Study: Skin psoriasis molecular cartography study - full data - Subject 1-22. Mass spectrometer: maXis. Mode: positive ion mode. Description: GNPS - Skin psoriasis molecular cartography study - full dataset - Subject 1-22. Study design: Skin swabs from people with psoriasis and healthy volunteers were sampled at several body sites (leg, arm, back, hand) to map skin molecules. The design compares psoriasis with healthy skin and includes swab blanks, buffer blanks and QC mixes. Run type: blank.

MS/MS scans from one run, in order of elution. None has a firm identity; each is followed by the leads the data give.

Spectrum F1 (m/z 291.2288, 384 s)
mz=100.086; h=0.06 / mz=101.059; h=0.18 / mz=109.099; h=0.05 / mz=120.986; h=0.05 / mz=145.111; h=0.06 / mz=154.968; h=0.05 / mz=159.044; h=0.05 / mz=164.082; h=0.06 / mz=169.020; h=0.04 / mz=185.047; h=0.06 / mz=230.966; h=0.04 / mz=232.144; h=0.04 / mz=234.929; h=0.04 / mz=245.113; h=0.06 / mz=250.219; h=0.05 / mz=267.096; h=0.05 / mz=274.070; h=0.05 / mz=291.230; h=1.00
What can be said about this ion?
Best ion formula, uncertain: C17H32NaO2+. This ion alone may not settle the call.

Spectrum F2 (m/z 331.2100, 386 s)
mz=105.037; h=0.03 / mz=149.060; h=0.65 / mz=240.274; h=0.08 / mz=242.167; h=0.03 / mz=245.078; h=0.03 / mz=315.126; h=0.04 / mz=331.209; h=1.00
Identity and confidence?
Ranked ion formulas (unconfirmed): C17H31O6+, score 0.13.

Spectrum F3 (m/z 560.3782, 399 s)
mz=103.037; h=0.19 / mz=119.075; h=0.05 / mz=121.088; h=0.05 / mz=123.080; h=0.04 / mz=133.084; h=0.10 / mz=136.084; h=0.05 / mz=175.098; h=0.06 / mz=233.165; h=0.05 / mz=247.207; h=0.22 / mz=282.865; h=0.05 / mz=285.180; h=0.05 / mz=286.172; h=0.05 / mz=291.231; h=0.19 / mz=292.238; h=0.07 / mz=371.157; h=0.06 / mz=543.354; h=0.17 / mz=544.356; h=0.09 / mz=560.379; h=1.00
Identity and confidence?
Losses from the precursor: NH3 to 543.354.

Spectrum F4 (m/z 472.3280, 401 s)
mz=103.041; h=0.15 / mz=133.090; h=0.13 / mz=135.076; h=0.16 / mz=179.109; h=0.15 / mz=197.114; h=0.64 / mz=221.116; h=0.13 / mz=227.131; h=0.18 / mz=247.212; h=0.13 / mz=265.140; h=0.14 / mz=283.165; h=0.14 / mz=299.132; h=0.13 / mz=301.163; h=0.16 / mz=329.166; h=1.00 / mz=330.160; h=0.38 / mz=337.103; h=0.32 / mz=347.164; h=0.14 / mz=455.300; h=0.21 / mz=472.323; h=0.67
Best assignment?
Losses from the precursor: NH3 to 455.300.

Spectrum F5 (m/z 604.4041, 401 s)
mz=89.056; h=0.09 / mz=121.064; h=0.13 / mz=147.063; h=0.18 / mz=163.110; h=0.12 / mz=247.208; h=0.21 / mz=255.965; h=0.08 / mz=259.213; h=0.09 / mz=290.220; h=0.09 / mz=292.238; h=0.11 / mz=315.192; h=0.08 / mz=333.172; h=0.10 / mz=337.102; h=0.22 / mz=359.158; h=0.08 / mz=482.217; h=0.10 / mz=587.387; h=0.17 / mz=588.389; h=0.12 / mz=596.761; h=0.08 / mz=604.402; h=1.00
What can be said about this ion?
Best ion formula, uncertain: C31H58NO10+. The call may need more than this one scan.

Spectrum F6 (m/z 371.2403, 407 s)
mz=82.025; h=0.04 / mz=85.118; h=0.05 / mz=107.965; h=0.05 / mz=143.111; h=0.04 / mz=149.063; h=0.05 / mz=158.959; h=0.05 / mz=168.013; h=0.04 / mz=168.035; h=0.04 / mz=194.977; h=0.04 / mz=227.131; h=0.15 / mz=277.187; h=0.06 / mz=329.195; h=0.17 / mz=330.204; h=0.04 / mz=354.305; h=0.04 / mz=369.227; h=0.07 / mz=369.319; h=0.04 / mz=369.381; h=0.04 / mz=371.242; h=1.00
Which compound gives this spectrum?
Best ion formula, uncertain: C18H36NaO6+.

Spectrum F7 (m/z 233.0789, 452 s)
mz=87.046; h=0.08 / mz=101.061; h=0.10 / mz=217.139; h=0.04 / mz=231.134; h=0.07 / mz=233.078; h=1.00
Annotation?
Best ion formula, uncertain: C11H14NaO4+. A better scan would help confirm this.

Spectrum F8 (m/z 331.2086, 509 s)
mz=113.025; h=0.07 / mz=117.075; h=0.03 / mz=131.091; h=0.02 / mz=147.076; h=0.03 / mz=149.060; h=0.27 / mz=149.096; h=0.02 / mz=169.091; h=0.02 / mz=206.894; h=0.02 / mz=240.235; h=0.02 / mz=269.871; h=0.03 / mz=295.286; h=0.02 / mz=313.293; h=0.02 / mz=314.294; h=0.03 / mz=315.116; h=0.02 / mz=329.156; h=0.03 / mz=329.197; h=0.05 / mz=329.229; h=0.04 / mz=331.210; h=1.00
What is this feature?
No annotation.
